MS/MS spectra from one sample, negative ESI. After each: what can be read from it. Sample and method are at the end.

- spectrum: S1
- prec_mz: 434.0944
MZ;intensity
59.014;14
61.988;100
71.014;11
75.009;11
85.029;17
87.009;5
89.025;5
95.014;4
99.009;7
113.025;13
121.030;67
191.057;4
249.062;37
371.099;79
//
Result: Best ion formula, uncertain: C16H20NO13-. Estimated probability 0.51. CE 27.5.
Assigned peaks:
- 249.062 C9H13O8-
- 121.030 C7H5O2-
- 113.025 C5H5O3-
- 99.009 C4H3O3-
- 95.014 C5H3O2-
- 89.025 C3H5O3-
- 87.009 C3H3O3-
- 85.029 C4H5O2-
- 75.009 C2H3O3-
- 71.014 C3H3O2-
- 59.014 C2H3O2-

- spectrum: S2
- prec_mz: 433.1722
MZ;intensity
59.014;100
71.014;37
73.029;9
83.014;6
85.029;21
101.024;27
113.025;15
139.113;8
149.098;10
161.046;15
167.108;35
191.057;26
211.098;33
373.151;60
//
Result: Likely formula C17H26O9 ([M+CH3COO]-, ion C19H29O11-). Estimated probability 0.77. CE 27.5.
Assigned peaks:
- 373.151 C17H25O9- loss of C2H4O2
- 211.098 C11H15O4-
- 191.057 C7H11O6-
- 167.108 C10H15O2-
- 161.046 C6H9O5-
- 149.098 C10H13O-
- 139.113 C9H15O-
- 113.025 C5H5O3-
- 101.024 C4H5O3-
- 85.029 C4H5O2-
- 83.014 C4H3O2-
- 73.029 C3H5O2-
- 71.014 C3H3O2-
- 59.014 C2H3O2-

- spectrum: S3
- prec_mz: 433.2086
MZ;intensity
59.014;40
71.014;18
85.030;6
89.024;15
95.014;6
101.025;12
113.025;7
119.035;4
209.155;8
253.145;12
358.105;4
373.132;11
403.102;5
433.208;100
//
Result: Best ion formula, uncertain: C20H33O10-. Estimated probability 0.78. CE 27.5.
Assigned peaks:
- 433.208 C20H33O10- (precursor)
- 253.145 C14H21O4-
- 209.155 C13H21O2-
- 119.035 C4H7O4-
- 113.025 C5H5O3-
- 101.025 C4H5O3-
- 95.014 C5H3O2-
- 89.024 C3H5O3-
- 85.030 C4H5O2-
- 71.014 C3H3O2-
- 59.014 C2H3O2-

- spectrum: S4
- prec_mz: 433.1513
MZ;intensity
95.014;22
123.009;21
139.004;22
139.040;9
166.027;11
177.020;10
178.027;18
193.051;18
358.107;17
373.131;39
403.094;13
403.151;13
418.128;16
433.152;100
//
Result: The ion is C22H25O9-. Estimated probability 0.99. CE 27.5.
Assigned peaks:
- 433.152 C22H25O9- (precursor)
- 418.128 C21H22O9-•
- 358.107 C19H18O7-•
- 193.051 C10H9O4-
- 178.027 C9H6O4-•
- 177.020 C9H5O4-
- 166.027 C8H6O4-•
- 139.040 C7H7O3-
- 95.014 C5H3O2-

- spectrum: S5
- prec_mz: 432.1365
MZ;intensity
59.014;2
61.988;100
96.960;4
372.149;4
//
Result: Candidate ion formulas, none certain: C15H30NO9S2-, score 0.20. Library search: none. CE 27.5.

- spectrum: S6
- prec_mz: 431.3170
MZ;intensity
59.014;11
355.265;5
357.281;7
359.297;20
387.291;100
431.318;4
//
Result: Tentatively C=C1C(=CC=C2CCC(O)C3(C)C2CCC3C(C)CCCC(C)(C)O)CC(O)CC1O (C27H44O4, [M-H]-). Likely class: Steroids and steroid derivatives. Estimated probability 0.53. CE 27.5.
Ranked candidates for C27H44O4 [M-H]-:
- C=C1C(=CC=C2CCC(O)C3(C)C2CCC3C(C)CCCC(C)(C)O)CC(O)CC1O 53%
- CC(C)=CCCC(C)C1CCC2C3CC(=O)C4(O)CC(O)CC(O)C4(C)C3CCC12C 7%
- C=C1C(=CC=C2CC(O)CC3(C)C2CCC3C(C)CCCC(C)(C)O)CC(O)CC1O 6%
- CC(CCCC(C)(C)O)C1CCC2C(=CC=C3CC(O)CC(O)C3=CO)CCCC21C 5%
- C=C1C(=CC=C2CCCC3(C)C2CCC3C(C)CCCC(C)(C)O)C(O)C(O)CC1O 3%
- other 26%
Assigned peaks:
- 431.318 C27H43O4- (precursor)
- 387.291 C25H39O3- loss of C2H4O
- 359.297 C24H39O2- loss of C3H4O2
- 357.281 C24H37O2- loss of C3H6O2
- 355.265 C24H35O2- loss of C3H8O2
- 59.014 C2H3O2-

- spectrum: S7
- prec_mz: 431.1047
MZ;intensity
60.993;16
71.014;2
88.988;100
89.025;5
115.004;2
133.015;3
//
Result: Candidate ion formulas, none certain: C14H23O15-, score 0.72; C15H19N4O11-, score 0.18. Under C14H23O15-: fragments: 89.025 C3H5O3-, 88.988 C2HO4-, 60.993 CHO3-. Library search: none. CE 27.5.

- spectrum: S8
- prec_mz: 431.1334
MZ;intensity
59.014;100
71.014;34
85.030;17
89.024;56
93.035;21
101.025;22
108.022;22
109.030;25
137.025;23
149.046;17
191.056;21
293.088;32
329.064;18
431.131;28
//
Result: Low-mass fragments fit 149.046 C5H9O5-, 109.030 C6H5O2-, 101.025 C4H5O3-, 93.035 C6H5O-, 89.024 C3H5O3-, 85.030 C4H5O2-, 71.014 C3H3O2-, 59.014 C2H3O2-. Often a marker: 93.035 (phenolate), 89.024 (lactate); isomers are possible. No confident formula. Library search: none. CE 27.5.

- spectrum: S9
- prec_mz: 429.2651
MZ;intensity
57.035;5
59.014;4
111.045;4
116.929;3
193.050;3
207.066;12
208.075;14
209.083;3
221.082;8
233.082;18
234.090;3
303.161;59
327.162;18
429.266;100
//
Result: Low-mass fragments fit 111.045 C6H7O2-, 59.014 C2H3O2-, 57.035 C3H5O-. No confident formula. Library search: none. CE 27.5.

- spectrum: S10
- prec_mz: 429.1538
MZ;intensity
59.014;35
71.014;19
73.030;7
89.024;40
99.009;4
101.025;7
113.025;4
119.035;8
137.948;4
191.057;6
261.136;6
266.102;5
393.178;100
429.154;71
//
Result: Mass differences fit HCl to 393.178. Low-mass fragments fit 119.035 C4H7O4-, 101.025 C4H5O3-, 89.024 C3H5O3-, 73.030 C3H5O2-, 71.014 C3H3O2-, 59.014 C2H3O2-. Often a marker: 89.024 (lactate); isomers are possible. No confident formula. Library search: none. CE 27.5.

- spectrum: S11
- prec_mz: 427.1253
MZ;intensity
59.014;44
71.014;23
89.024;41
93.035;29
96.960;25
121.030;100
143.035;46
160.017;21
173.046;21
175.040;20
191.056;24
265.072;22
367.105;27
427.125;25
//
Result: Mass differences fit C2H4O2 to 367.105, C6H10O5 to 265.072. Candidate ion formulas, none certain: C20H27O6S2-, score 0.57; C19H23O11-, score 0.27; C20H19N4O7-, score 0.16. The first would be C20H28O6S2 as [M-H]-. Under C20H27O6S2-: fragments: 367.105 C18H23O4S2-, 175.040 C10H7O3-, 143.035 C6H7O4-, 121.030 C7H5O2-, 96.960 HO4S-, 93.035 C6H5O-, 89.024 C3H5O3-, 71.014 C3H3O2-, 59.014 C2H3O2-. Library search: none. CE 27.5.

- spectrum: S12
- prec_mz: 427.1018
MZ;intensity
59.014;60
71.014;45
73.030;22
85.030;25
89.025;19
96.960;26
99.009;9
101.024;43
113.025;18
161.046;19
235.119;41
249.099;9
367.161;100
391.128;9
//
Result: Low-mass fragments fit 161.046 C6H9O5-, 113.025 C5H5O3-, 101.024 C4H5O3-, 99.009 C4H3O3-, 89.025 C3H5O3-, 85.030 C4H5O2-, 73.030 C3H5O2-, 71.014 C3H3O2-, 59.014 C2H3O2-. Often a marker: 161.046 (hexose fragment), 113.025 (hexuronic acid or hexose fragment), 89.025 (lactate); isomers are possible. No confident formula. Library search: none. CE 27.5.

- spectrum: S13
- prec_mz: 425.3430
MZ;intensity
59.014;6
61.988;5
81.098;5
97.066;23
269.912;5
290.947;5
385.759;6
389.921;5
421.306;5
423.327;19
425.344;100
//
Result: Low-mass fragments fit 97.066 C6H9O-, 59.014 C2H3O2-. Candidate ion formulas, none certain: C29H45O2-, score 0.42. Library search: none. CE 27.5.

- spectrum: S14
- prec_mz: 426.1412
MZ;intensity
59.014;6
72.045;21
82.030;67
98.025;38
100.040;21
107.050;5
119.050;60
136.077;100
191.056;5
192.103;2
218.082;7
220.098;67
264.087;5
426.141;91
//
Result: Candidate ion formulas, none certain: C19H24NO10-, score 0.66; C20H28NO5S2-, score 0.14. The first would be C19H25NO10 as [M-H]-. Under C19H24NO10-: fragment formulas: 264.087 C13H14NO5-, 220.098 C12H14NO3-, 218.082 C12H12NO3-, 191.056 C7H11O6-, 136.077 C8H10NO-, 119.050 C8H7O-, 107.050 C7H7O-, 100.040 C4H6NO2-, 98.025 C4H4NO2-, 82.030 C4H4NO-, 72.045 C3H6NO-, 59.014 C2H3O2-. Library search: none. CE 27.5.

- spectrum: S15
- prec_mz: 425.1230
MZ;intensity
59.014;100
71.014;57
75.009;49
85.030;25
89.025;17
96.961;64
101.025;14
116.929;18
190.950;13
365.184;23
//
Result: Low-mass fragments fit 101.025 C4H5O3-, 89.025 C3H5O3-, 85.030 C4H5O2-, 75.009 C2H3O3-, 71.014 C3H3O2-, 59.014 C2H3O2-. Often a marker: 89.025 (lactate); isomers are possible. Candidate ion formulas, none certain: C15H25N2O10S-, score 0.22. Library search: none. CE 27.5.

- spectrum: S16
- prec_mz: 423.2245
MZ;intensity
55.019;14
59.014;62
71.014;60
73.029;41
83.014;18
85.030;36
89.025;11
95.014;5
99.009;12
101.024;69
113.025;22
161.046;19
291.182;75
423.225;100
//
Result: [M-H]- of C19H36O10; a weak lead is CCCCCCCCOC1OC(COC2OCC(O)C(O)C2O)C(O)C(O)C1O or something close to it. Likely class: Fatty Acyls. Estimated probability 0.70. CE 27.5.
Assigned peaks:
- 423.225 C19H35O10- (precursor)
- 291.182 C14H27O6-
- 161.046 C6H9O5-
- 113.025 C5H5O3-
- 101.024 C4H5O3-
- 99.009 C4H3O3-
- 95.014 C5H3O2-
- 89.025 C3H5O3-
- 85.030 C4H5O2-
- 83.014 C4H3O2-
- 73.029 C3H5O2-
- 71.014 C3H3O2-
- 59.014 C2H3O2-
- 55.019 C3H3O-

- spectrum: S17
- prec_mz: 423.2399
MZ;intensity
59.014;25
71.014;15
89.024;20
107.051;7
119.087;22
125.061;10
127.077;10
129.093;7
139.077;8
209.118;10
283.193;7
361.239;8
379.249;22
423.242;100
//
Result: Low-mass fragments fit 139.077 C8H11O2-, 129.093 C7H13O2-, 127.077 C7H11O2-, 125.061 C7H9O2-, 119.087 C9H11-, 107.051 C7H7O-, 89.024 C3H5O3-, 71.014 C3H3O2-, 59.014 C2H3O2-. Often a marker: 89.024 (lactate); isomers are possible. Candidate ion formulas, none certain: C23H35O7-, score 0.22. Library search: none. CE 27.5.

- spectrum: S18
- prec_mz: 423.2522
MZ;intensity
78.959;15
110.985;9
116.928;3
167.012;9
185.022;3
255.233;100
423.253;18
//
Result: [M-H]- of C20H41O7P; a weak lead is CCCCCCCCCCCCCCCC(=O)OCC(O)COP(=O)(O)OC or something close to it. Likely class: Glycerophospholipids. Estimated probability 0.56. CE 27.5.
Ranked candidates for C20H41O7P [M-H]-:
- CCCCCCCCCCCCCCCC(=O)OCC(O)COP(=O)(O)OC 56%
- CCCCCCCCCCCCCCCC(=O)OC(CO)COP(=O)(O)OC (in silico) 4%
- (2-methoxy-3-phosphonooxypropyl) hexadecanoate, CCCCCCCCCCCCCCCC(=O)OCC(COP(=O)(O)O)OC 4%
- other 36%
Assigned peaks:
- 423.253 C20H40O7P- (precursor)
- 255.233 C16H31O2-
- 167.012 C4H8O5P-
- 110.985 CH4O4P-
- 78.959 O3P-

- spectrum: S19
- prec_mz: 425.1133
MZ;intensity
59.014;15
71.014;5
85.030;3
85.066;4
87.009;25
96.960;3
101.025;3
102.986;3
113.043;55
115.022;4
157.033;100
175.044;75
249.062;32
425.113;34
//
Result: Candidate ion formulas, none certain: C17H21N4O7S-, score 0.84. The first would be C17H22N4O7S as [M-H]-. Under C17H21N4O7S-: main product ions: 175.044 C7H11O3S-, 157.033 C7H9O2S-, 113.043 C6H9S-, 87.009 C3H3O3-, 85.066 C5H9O-, 71.014 C3H3O2-, 59.014 C2H3O2-. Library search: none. CE 27.5.

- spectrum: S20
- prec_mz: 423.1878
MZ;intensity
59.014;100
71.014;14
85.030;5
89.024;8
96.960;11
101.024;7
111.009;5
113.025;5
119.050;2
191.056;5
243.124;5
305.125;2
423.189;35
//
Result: Best ion formula, uncertain: C18H31O11-. Estimated probability 0.70. CE 27.5.
Assigned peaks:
- 423.189 C18H31O11- (precursor)
- 243.124 C12H19O5-
- 191.056 C7H11O6-
- 113.025 C5H5O3-
- 111.009 C5H3O3-
- 101.024 C4H5O3-
- 89.024 C3H5O3-
- 85.030 C4H5O2-
- 71.014 C3H3O2-
- 59.014 C2H3O2-

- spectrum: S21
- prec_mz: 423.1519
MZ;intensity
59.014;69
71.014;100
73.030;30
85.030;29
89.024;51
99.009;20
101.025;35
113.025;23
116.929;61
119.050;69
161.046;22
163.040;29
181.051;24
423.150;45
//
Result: Low-mass fragments fit 161.046 C6H9O5-, 113.025 C5H5O3-, 101.025 C4H5O3-, 99.009 C4H3O3-, 89.024 C3H5O3-, 85.030 C4H5O2-, 73.030 C3H5O2-, 71.014 C3H3O2-, 59.014 C2H3O2-. Often a marker: 161.046 (hexose fragment), 113.025 (hexuronic acid or hexose fragment), 89.024 (lactate); isomers are possible. Candidate ion formulas, none certain: C17H27O12-, score 0.35. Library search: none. CE 27.5.

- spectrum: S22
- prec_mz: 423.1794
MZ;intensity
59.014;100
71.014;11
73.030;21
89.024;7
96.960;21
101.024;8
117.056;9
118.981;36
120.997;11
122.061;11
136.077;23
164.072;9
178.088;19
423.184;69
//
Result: Low-mass fragments fit 136.077 C8H10NO-, 122.061 C7H8NO-, 117.056 C5H9O3-, 101.024 C4H5O3-, 89.024 C3H5O3-, 73.030 C3H5O2-, 71.014 C3H3O2-, 59.014 C2H3O2-. No confident formula. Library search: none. CE 27.5.

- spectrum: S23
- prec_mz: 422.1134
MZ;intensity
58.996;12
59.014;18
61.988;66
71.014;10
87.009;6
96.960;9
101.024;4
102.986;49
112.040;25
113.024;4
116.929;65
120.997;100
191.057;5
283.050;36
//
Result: Reads as metal adduct ion. Estimated probability 0.52. CE 27.5.

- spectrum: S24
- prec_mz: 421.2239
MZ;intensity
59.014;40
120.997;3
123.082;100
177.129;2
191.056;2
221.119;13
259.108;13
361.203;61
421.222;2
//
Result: Mass differences fit C2H4O2 to 361.203. Low-mass fragments fit 123.082 C8H11O-, 59.014 C2H3O2-. Candidate ion formulas, none certain: C24H29N4O3-, score 0.41; C23H33O7-, score 0.29. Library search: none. CE 27.5.

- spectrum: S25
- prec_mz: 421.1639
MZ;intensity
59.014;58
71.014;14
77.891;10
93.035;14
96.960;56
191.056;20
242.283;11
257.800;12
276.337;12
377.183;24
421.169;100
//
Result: Low-mass fragments fit 93.035 C6H5O-, 71.014 C3H3O2-, 59.014 C2H3O2-. Often a marker: 93.035 (phenolate); isomers are possible. No confident formula. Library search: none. CE 27.5.

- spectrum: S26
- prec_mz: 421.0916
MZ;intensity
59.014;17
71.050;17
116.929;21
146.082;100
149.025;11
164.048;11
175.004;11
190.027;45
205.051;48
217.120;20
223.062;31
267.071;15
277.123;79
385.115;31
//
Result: Mass differences fit HCl to 385.115. Low-mass fragments fit 146.082 C6H12NO3-, 71.050 C4H7O-, 59.014 C2H3O2-. Candidate ion formulas, none certain: C18H18ClN4O6-, score 0.15. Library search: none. CE 27.5.

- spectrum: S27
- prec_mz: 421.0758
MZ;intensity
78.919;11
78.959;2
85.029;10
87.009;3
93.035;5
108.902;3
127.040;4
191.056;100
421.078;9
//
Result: Low-mass fragments fit 85.029 C4H5O2-. Candidate ion formulas, none certain: C12H22O14P-, score 0.46; C13H18N4O10P-, score 0.13. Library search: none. CE 27.5.

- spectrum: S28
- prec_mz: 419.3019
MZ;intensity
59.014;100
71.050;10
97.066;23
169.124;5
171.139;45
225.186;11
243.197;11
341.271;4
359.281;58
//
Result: Mass differences fit C2H4O2 to 359.281. Candidate ion formulas, none certain: C22H43O7-, score 0.80; C23H39N4O3-, score 0.13. Under C22H43O7-: main product ions: 359.281 C20H39O5-, 341.271 C20H37O4-, 243.197 C14H27O3-, 225.186 C14H25O2-, 171.139 C10H19O2-, 169.124 C10H17O2-, 97.066 C6H9O-, 71.050 C4H7O-, 59.014 C2H3O2-. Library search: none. CE 27.5.

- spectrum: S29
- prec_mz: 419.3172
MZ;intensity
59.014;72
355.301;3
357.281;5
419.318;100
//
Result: Likely formula C26H44O4 ([M-H]-, ion C26H43O4-). Likely class: Steroids and steroid derivatives. Estimated probability 0.82. CE 27.5.
Ranked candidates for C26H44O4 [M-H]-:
- Obeticholic acid, CCC1C(O)C2C3CCC(C(C)CCC(=O)O)C3(C)CCC2C2(C)CCC(O)CC12 8%
- CC(CCC(=O)O)C1CCC2C3CCC4CC(OCCO)CCC4(C)C3CCC12C 6%
- CC(CCC(O)CC(=O)O)C1CCC2C3CCC4CC(O)CCC4(C)C3CCC12C (in silico) 6%
- other 80%
Assigned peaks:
- 419.318 C26H43O4- (precursor)
- 357.281 C24H37O2- loss of C2H6O2
- 355.301 C25H39O- loss of CH2O2 + H2O
- 59.014 C2H3O2-

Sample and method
Species named by the depositors: Crataegus pinnatifida
Acquired on: Q Exactive
Data set: Reference metabolome of Crataegus pinnatifida, several tissues, redundant spectra removed
